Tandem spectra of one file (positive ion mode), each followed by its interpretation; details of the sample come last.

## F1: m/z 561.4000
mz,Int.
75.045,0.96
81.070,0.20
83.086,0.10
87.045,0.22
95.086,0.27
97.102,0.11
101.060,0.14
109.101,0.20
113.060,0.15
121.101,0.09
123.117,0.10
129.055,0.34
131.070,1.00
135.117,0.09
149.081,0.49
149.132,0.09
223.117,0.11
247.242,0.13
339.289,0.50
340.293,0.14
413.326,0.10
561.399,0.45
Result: Likely formula C30H56O9 ([M+H]+, ion C30H57O9+). Likely class: Glycerolipids. RT 326 s.
Assigned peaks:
  75.045 C3H7O2+
  81.070 C6H9+
  83.086 C6H11+
  87.045 C4H7O2+
  95.086 C7H11+
  97.102 C7H13+
  101.060 C5H9O2+
  109.101 C8H13+
  113.060 C6H9O2+
  121.101 C9H13+
  123.117 C9H15+
  129.055 C6H9O3+
  131.070 C6H11O3+
  135.117 C10H15+
  149.081 C6H13O4+
  149.132 C11H17+
  223.117 C9H19O6+
  247.242 C18H31+
  339.289 C21H39O3+
  413.326 C24H45O5+ (C6H12O4 lost)
  561.399 precursor

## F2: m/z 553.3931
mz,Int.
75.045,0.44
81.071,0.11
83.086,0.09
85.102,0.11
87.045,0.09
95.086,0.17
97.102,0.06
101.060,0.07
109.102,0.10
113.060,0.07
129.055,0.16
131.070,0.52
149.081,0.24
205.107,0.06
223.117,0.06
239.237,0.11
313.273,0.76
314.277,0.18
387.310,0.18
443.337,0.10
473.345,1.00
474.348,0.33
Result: Likely formula C28H56O10 ([M+H]+, ion C28H57O10+). RT 326 s.
Assigned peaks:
  75.045 C3H7O2+
  81.071 C6H9+
  83.086 C6H11+
  85.102 C6H13+
  87.045 C4H7O2+
  95.086 C7H11+
  97.102 C7H13+
  101.060 C5H9O2+
  109.102 C8H13+
  113.060 C6H9O2+
  129.055 C6H9O3+
  131.070 C6H11O3+
  149.081 C6H13O4+
  205.107 C9H17O5+
  223.117 C9H19O6+
  239.237 C16H31O+
  313.273 C19H37O3+
  387.310 C22H43O5+ (C6H14O5 lost)
  443.337 C25H47O6+ (C3H10O4 lost)
Possible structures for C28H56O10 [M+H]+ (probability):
  CCCCCCCCCCCCCCCC(=O)OCC(O)COCC(O)COCC(O)COCC(O)CO (in silico), p=18%
  not listed, p=82%

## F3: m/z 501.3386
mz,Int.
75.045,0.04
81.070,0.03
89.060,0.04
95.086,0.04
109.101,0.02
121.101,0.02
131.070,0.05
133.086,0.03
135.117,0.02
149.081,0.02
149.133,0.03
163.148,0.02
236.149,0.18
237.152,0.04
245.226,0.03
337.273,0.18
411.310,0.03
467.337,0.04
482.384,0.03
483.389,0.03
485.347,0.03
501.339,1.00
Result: Ion formula C25H50NaO8+; adduct and structure open. Another ion of the same compound would help confirm this. RT 327 s.

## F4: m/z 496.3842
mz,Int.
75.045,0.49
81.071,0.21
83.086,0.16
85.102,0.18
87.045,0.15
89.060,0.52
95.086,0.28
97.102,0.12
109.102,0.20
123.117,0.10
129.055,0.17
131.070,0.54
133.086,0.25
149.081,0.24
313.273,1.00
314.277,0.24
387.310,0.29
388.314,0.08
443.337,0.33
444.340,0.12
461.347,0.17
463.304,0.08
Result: Ion formula C25H54NO8+; adduct and structure open. Another ion of the same compound would help confirm this. RT 327 s.
Assigned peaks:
  75.045 C3H7O2+
  81.071 C6H9+
  83.086 C6H11+
  85.102 C6H13+
  87.045 C4H7O2+
  89.060 C4H9O2+
  95.086 C7H11+
  97.102 C7H13+
  109.102 C8H13+
  123.117 C9H15+
  129.055 C6H9O3+
  131.070 C6H11O3+
  133.086 C6H13O3+
  149.081 C6H13O4+
  387.310 C22H43O5+ (C3H11NO3 lost)
  443.337 C25H47O6+ (2 H2O + NH3 lost)
  461.347 C25H49O7+ (H2O + NH3 lost)

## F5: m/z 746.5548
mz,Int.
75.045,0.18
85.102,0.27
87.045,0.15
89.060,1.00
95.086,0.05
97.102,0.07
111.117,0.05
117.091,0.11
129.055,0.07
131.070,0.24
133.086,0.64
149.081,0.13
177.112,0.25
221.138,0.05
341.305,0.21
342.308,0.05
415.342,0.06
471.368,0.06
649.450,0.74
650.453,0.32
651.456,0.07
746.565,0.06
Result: Fragments with one fitting formula: 133.086 C6H13O3+, 131.070 C6H11O3+, 129.055 C6H9O3+, 117.091 C6H13O2+, 111.117 C8H15+, 97.102 C7H13+, 95.086 C7H11+, 89.060 C4H9O2+, 87.045 C4H7O2+, 85.102 C6H13+, 75.045 C3H7O2+. No formula scored well. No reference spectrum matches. RT 330 s.

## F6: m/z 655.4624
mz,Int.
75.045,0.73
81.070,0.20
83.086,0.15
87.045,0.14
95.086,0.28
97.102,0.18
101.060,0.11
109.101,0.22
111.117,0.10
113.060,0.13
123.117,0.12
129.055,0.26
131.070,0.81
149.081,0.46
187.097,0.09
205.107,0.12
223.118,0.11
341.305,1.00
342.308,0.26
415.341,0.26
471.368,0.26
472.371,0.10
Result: [M+H]+ of C33H66O12; a weak lead is CCCCCCCCCCCCCCCCCC(=O)OCC(O)COCC(O)COCC(O)COCC(O)COCC(O)CO or something close to it. RT 331 s.
Assigned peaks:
  75.045 C3H7O2+
  81.070 C6H9+
  83.086 C6H11+
  87.045 C4H7O2+
  95.086 C7H11+
  97.102 C7H13+
  101.060 C5H9O2+
  109.101 C8H13+
  111.117 C8H15+
  113.060 C6H9O2+
  123.117 C9H15+
  129.055 C6H9O3+
  131.070 C6H11O3+
  149.081 C6H13O4+
  187.097 C9H15O4+
  205.107 C9H17O5+
  223.118 C9H19O6+
  341.305 C21H41O3+
  415.341 C24H47O5+
Possible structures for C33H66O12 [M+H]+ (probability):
  CCCCCCCCCCCCCCCCCC(=O)OCC(O)COCC(O)COCC(O)COCC(O)COCC(O)CO, p=32%
  CC(C)CCCCCCCCCCCCCCC(=O)OCC(O)COCC(O)COCC(O)COCC(O)COCC(O)CO (in silico), p=3%
  not listed, p=65%

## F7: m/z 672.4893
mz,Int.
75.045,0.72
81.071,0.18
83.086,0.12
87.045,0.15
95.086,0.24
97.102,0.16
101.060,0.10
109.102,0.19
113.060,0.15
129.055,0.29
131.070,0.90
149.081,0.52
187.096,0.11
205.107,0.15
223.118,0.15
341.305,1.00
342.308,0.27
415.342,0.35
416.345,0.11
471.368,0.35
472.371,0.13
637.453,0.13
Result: [M+NH4]+ of C33H66O12; a weak lead is CCCCCCCCCCCCCCCCCC(=O)OCC(O)COCC(O)COCC(O)COCC(O)COCC(O)CO or something close to it. RT 331 s.
Assigned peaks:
  75.045 C3H7O2+
  81.071 C6H9+
  83.086 C6H11+
  87.045 C4H7O2+
  95.086 C7H11+
  97.102 C7H13+
  101.060 C5H9O2+
  109.102 C8H13+
  113.060 C6H9O2+
  129.055 C6H9O3+
  131.070 C6H11O3+
  149.081 C6H13O4+
  187.096 C9H15O4+
  205.107 C9H17O5+
  223.118 C9H19O6+
  341.305 C21H41O3+
  637.453 C33H65O11+ (H2O + NH3 lost)
Possible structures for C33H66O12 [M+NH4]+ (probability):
  CCCCCCCCCCCCCCCCCC(=O)OCC(O)COCC(O)COCC(O)COCC(O)COCC(O)CO, p=35%
  CC(C)CCCCCCCCCCCCCCC(=O)OCC(O)COCC(O)COCC(O)COCC(O)COCC(O)CO (in silico), p=3%
  not listed, p=62%

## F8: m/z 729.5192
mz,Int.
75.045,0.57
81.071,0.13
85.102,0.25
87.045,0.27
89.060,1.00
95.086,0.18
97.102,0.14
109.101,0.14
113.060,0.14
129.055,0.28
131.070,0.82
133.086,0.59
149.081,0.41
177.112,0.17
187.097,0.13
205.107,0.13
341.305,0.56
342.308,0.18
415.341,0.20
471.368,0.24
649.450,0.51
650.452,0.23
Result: Fragments with one fitting formula: 133.086 C6H13O3+, 131.070 C6H11O3+, 129.055 C6H9O3+, 113.060 C6H9O2+, 109.101 C8H13+, 97.102 C7H13+, 95.086 C7H11+, 89.060 C4H9O2+, 87.045 C4H7O2+, 85.102 C6H13+, 81.071 C6H9+, 75.045 C3H7O2+. Formula candidates: C39H74N2O8P+ 0.19. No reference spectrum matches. RT 332 s.

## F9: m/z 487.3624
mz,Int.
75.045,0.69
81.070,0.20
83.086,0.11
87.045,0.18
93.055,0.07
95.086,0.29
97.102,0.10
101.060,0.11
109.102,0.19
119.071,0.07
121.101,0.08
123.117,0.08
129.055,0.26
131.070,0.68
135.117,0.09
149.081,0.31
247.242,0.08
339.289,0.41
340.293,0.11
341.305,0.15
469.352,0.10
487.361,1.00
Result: Best ion formula, uncertain: C25H52NaO7+. Another ion of the same compound would help confirm this. RT 333 s.
Assigned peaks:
  75.045 C3H7O2+
  81.070 C6H9+
  83.086 C6H11+
  87.045 C4H7O2+
  93.055 C3H9O3+
  95.086 C7H11+
  97.102 C7H13+
  101.060 C5H9O2+
  109.102 C8H13+
  119.071 C5H11O3+
  121.101 C9H13+
  123.117 C9H15+
  129.055 C6H9O3+
  131.070 C6H11O3+
  135.117 C10H15+
  149.081 C6H13O4+
  247.242 C18H31+
  341.305 C21H41O3+ (C4H11NaO4 lost)
  469.352 C25H50NaO6+ (H2O lost)
  487.361 precursor

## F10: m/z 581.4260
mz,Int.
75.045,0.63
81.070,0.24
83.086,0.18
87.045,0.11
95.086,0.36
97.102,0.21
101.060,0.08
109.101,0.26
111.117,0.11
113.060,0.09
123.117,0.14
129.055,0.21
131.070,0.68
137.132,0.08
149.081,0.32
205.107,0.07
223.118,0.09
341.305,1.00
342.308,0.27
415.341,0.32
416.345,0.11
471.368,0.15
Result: [M+H]+ of C30H60O10; a weak lead is CCCCCCCCCCCCCC(=O)OCCOCCOCCOCCOCCOCCOCCOCCO or something close to it. This scan alone may not settle the call. RT 334 s.
Assigned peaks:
  75.045 C3H7O2+
  81.070 C6H9+
  83.086 C6H11+
  87.045 C4H7O2+
  95.086 C7H11+
  97.102 C7H13+
  101.060 C5H9O2+
  109.101 C8H13+
  111.117 C8H15+
  113.060 C6H9O2+
  123.117 C9H15+
  129.055 C6H9O3+
  131.070 C6H11O3+
  137.132 C10H17+
  149.081 C6H13O4+
  205.107 C9H17O5+
  223.118 C9H19O6+
  341.305 C21H41O3+
  415.341 C24H47O5+ (C6H14O5 lost)
  471.368 C27H51O6+ (C3H10O4 lost)
Possible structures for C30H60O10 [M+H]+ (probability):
  CCCCCCCCCCCCCC(=O)OCCOCCOCCOCCOCCOCCOCCOCCO, p=57%
  not listed, p=43%

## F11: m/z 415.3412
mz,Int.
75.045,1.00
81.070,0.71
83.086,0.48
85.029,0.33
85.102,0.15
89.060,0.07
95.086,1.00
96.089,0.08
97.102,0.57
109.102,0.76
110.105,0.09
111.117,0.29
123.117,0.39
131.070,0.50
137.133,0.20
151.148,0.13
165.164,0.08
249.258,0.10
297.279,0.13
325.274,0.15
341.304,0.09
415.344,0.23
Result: Likely formula C24H46O5 ([M+H]+, ion C24H47O5+). RT 335 s.
Assigned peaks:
  75.045 C3H7O2+
  81.070 C6H9+
  83.086 C6H11+
  85.029 C4H5O2+
  85.102 C6H13+
  95.086 C7H11+
  97.102 C7H13+
  109.102 C8H13+
  111.117 C8H15+
  123.117 C9H15+
  131.070 C6H11O3+
  137.133 C10H17+
  151.148 C11H19+
  165.164 C12H21+
  249.258 C18H33+ (C6H14O5 lost)
  297.279 C19H37O2+ (C5H10O3 lost)
  325.274 C20H37O3+ (C4H10O2 lost)
  341.304 C21H41O3+ (C3H6O2 lost)
  415.344 precursor

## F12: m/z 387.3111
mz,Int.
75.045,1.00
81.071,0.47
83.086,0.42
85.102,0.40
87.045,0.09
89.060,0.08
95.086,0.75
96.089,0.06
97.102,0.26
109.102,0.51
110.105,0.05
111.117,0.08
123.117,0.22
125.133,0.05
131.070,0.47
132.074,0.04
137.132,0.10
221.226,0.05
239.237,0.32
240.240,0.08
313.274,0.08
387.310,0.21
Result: Likely formula C22H42O5 ([M+H]+, ion C22H43O5+). RT 336 s.
Assigned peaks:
  75.045 C3H7O2+
  81.071 C6H9+
  83.086 C6H11+
  85.102 C6H13+
  87.045 C4H7O2+
  95.086 C7H11+
  97.102 C7H13+
  109.102 C8H13+
  111.117 C8H15+
  123.117 C9H15+
  125.133 C9H17+
  131.070 C6H11O3+
  137.132 C10H17+
  221.226 C16H29+ (C6H14O5 lost)
  239.237 C16H31O+ (C6H12O4 lost)
  313.274 C19H37O3+ (C3H6O2 lost)
  387.310 precursor
Possible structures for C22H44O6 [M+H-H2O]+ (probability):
  [3-(2,3-dihydroxypropoxy)-2-hydroxypropyl] hexadecanoate, CCCCCCCCCCCCCCCC(=O)OCC(O)COCC(O)CO, p=5%
  not listed, p=95%

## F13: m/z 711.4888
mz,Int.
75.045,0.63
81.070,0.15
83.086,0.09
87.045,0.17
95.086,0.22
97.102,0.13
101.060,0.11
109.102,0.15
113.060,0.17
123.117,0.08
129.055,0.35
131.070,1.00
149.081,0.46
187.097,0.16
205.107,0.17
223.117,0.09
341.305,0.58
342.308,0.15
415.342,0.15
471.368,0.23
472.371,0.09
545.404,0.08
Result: Formula candidates: C36H71O13+ 0.60. Top candidate: [M+H]+ of C36H70O13. Under C36H71O13+: fragment formulas: 545.404 C30H57O8+, 471.368 C27H51O6+, 415.342 C24H47O5+, 341.305 C21H41O3+, 223.117 C9H19O6+, 205.107 C9H17O5+, 187.097 C9H15O4+, 149.081 C6H13O4+, 131.070 C6H11O3+, 129.055 C6H9O3+, 123.117 C9H15+, 113.060 C6H9O2+, 109.102 C8H13+, 101.060 C5H9O2+, 97.102 C7H13+, 95.086 C7H11+, 87.045 C4H7O2+, 83.086 C6H11+, 81.070 C6H9+, 75.045 C3H7O2+. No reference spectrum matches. RT 337 s.

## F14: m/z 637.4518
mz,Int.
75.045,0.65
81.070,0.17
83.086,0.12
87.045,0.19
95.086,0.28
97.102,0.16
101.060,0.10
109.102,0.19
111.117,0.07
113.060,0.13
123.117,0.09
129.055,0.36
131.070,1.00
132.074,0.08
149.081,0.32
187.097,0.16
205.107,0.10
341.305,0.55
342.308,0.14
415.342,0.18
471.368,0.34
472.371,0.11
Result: Formula candidates: C33H65O11+ 0.59. Top candidate: [M+H]+ of C33H64O11. Under C33H65O11+: fragment formulas: 471.368 C27H51O6+, 415.342 C24H47O5+, 341.305 C21H41O3+, 205.107 C9H17O5+, 187.097 C9H15O4+, 149.081 C6H13O4+, 131.070 C6H11O3+, 129.055 C6H9O3+, 123.117 C9H15+, 113.060 C6H9O2+, 111.117 C8H15+, 109.102 C8H13+, 101.060 C5H9O2+, 97.102 C7H13+, 95.086 C7H11+, 87.045 C4H7O2+, 83.086 C6H11+, 81.070 C6H9+, 75.045 C3H7O2+. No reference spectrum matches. RT 338 s.

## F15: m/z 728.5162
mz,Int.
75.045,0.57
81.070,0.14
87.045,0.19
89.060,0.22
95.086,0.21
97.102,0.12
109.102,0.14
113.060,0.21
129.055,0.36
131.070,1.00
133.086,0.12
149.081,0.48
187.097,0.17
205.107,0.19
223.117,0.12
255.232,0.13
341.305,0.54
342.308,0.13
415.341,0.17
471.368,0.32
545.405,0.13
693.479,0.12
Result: Likely formula C36H70O13 ([M+NH4]+, ion C36H74NO13+). This scan alone may not settle the call. RT 338 s.
Assigned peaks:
  75.045 C3H7O2+
  81.070 C6H9+
  87.045 C4H7O2+
  89.060 C4H9O2+
  95.086 C7H11+
  97.102 C7H13+
  109.102 C8H13+
  113.060 C6H9O2+
  129.055 C6H9O3+
  131.070 C6H11O3+
  133.086 C6H13O3+
  149.081 C6H13O4+
  187.097 C9H15O4+
  205.107 C9H17O5+
  223.117 C9H19O6+
  255.232 C16H31O2+
  341.305 C21H41O3+
  415.341 C24H47O5+
  693.479 C36H69O12+ (H2O + NH3 lost)
Possible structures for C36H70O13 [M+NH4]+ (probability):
  CCCCCCCCCCCCCCCC(=O)OCCOCCOCCOCCOCCOCCOCCOCCOCCOCC(=O)O, p=47%
  not listed, p=53%

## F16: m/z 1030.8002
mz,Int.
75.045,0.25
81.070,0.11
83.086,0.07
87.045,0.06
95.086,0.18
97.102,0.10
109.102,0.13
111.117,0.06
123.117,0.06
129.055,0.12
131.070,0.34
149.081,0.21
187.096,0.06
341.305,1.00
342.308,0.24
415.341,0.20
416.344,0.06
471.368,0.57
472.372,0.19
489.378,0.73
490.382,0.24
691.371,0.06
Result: Likely formula C27H54O8 ([2M+NH4]+, ion C54H112NO16+). Another ion of the same compound would help confirm this. RT 340 s.
Assigned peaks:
  75.045 C3H7O2+
  81.070 C6H9+
  83.086 C6H11+
  87.045 C4H7O2+
  95.086 C7H11+
  97.102 C7H13+
  109.102 C8H13+
  111.117 C8H15+
  123.117 C9H15+
  129.055 C6H9O3+
  131.070 C6H11O3+
  149.081 C6H13O4+
  187.096 C9H15O4+
  341.305 C21H41O3+
  415.341 C24H47O5+
  471.368 C27H51O6+
  489.378 C27H53O7+

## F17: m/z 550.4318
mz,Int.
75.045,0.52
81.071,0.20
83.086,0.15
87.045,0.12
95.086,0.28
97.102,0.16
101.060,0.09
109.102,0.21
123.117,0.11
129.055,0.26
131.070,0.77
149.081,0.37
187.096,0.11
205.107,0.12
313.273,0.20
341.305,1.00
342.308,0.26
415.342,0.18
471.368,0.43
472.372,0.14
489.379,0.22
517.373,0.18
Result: Formula candidates: C29H60NO8+ 0.57. Top candidate: [M+NH4]+ of C29H56O8. Under C29H60NO8+: peaks explained: 489.379 C27H53O7+, 471.368 C27H51O6+, 415.342 C24H47O5+, 341.305 C21H41O3+, 313.273 C19H37O3+, 205.107 C9H17O5+, 187.096 C9H15O4+, 149.081 C6H13O4+, 131.070 C6H11O3+, 129.055 C6H9O3+, 123.117 C9H15+, 109.102 C8H13+, 101.060 C5H9O2+, 97.102 C7H13+, 95.086 C7H11+, 87.045 C4H7O2+, 83.086 C6H11+, 81.071 C6H9+, 75.045 C3H7O2+. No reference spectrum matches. RT 340 s.

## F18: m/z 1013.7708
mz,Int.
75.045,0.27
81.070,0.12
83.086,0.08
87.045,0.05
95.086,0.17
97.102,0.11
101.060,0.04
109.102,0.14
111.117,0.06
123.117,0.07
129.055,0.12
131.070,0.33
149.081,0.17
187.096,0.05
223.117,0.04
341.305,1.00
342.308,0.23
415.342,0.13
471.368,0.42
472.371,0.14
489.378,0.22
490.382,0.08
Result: Likely formula C27H54O8 ([2M+H]+, ion C54H109O16+). Another ion of the same compound would help confirm this. RT 340 s.
Assigned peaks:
  75.045 C3H7O2+
  81.070 C6H9+
  83.086 C6H11+
  87.045 C4H7O2+
  95.086 C7H11+
  97.102 C7H13+
  101.060 C5H9O2+
  109.102 C8H13+
  111.117 C8H15+
  123.117 C9H15+
  129.055 C6H9O3+
  131.070 C6H11O3+
  149.081 C6H13O4+
  187.096 C9H15O4+
  223.117 C9H19O6+
  341.305 C21H41O3+
  415.342 C24H47O5+
  471.368 C27H51O6+
  489.378 C27H53O7+

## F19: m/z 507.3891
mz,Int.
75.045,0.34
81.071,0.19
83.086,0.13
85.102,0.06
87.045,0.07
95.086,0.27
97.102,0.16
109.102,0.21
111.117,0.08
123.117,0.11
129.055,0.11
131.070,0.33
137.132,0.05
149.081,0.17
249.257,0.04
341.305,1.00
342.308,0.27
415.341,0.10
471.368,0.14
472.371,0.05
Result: [M+H]+ of C27H54O8; a weak lead is CCCCCCCCCCCCCCCCCC(=O)OCC(O)COCC(O)COCC(O)CO or something close to it. RT 340 s.
Assigned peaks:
  75.045 C3H7O2+
  81.071 C6H9+
  83.086 C6H11+
  85.102 C6H13+
  87.045 C4H7O2+
  95.086 C7H11+
  97.102 C7H13+
  109.102 C8H13+
  111.117 C8H15+
  123.117 C9H15+
  129.055 C6H9O3+
  131.070 C6H11O3+
  137.132 C10H17+
  149.081 C6H13O4+
  249.257 C18H33+
  341.305 C21H41O3+ (C6H14O5 lost)
  415.341 C24H47O5+ (C3H8O3 lost)
  471.368 C27H51O6+ (2 H2O lost)
Possible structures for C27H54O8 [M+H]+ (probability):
  CCCCCCCCCCCCCCCCCC(=O)OCC(O)COCC(O)COCC(O)CO, p=27%
  CC(C)CCCCCCCCCCCCCCC(=O)OCC(O)COCC(O)COCC(O)CO, p=13%
  1,3-bis(2,3-dihydroxypropoxy)propan-2-yl octadecanoate, CCCCCCCCCCCCCCCCCC(=O)OC(COCC(O)CO)COCC(O)CO, p=5%
  not listed, p=55%

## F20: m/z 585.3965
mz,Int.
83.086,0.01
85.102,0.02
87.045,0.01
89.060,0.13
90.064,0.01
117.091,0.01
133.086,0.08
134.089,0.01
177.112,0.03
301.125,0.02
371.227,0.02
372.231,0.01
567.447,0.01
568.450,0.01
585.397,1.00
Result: Likely formula C30H58O9 ([M+Na]+, ion C30H58NaO9+). Another ion of the same compound would help confirm this. RT 342 s.
Assigned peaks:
  83.086 C6H11+
  85.102 C6H13+
  87.045 C4H7O2+
  89.060 C4H9O2+
  117.091 C6H13O2+
  133.086 C6H13O3+
  177.112 C8H17O4+
  301.125 C12H22NaO7+
  371.227 C16H35O9+
  585.397 precursor

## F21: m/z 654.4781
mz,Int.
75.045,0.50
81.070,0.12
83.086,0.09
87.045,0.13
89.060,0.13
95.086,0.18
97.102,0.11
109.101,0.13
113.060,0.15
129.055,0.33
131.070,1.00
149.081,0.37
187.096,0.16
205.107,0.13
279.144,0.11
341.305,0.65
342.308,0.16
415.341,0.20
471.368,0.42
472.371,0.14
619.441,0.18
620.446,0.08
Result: Likely formula C33H64O11 ([M+NH4]+, ion C33H68NO11+). This scan alone may not settle the call. RT 342 s.
Assigned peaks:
  75.045 C3H7O2+
  81.070 C6H9+
  83.086 C6H11+
  87.045 C4H7O2+
  89.060 C4H9O2+
  95.086 C7H11+
  97.102 C7H13+
  109.101 C8H13+
  113.060 C6H9O2+
  129.055 C6H9O3+
  131.070 C6H11O3+
  149.081 C6H13O4+
  187.096 C9H15O4+
  205.107 C9H17O5+
  279.144 C12H23O7+
  341.305 C21H41O3+
  415.341 C24H47O5+
  619.441 C33H63O10+ (H2O + NH3 lost)
Possible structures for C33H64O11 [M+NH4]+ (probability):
  CCCCCCCCC(=O)OCCOCCOCCOCCOCCOCCOCCOCCOC(=O)CCCCCCC, p=39%
  CCCCCCCCC(=O)OCCOCCOCCOCCOCCOCCOCCOCCOC(=O)C(CC)CCCC, p=7%
  not listed, p=54%

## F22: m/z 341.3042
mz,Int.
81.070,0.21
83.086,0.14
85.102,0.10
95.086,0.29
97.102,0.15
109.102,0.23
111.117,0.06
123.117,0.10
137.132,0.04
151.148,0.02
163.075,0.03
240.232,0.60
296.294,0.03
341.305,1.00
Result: Best ion formula, uncertain: C21H41O3+. Another ion of the same compound would help confirm this. RT 343 s.
Assigned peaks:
  81.070 C6H9+
  83.086 C6H11+
  85.102 C6H13+
  95.086 C7H11+
  97.102 C7H13+
  109.102 C8H13+
  111.117 C8H15+
  123.117 C9H15+
  137.132 C10H17+
  151.148 C11H19+ (C10H22O3 lost)
  341.305 precursor

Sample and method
Listed for the study as a whole: Homo sapiens, environmental samples
Mass spectrometer: Orbitrap (Q-Exactive)
Preparation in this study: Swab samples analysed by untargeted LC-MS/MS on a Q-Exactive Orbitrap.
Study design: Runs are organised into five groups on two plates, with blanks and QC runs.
Run details: material: swab
Repository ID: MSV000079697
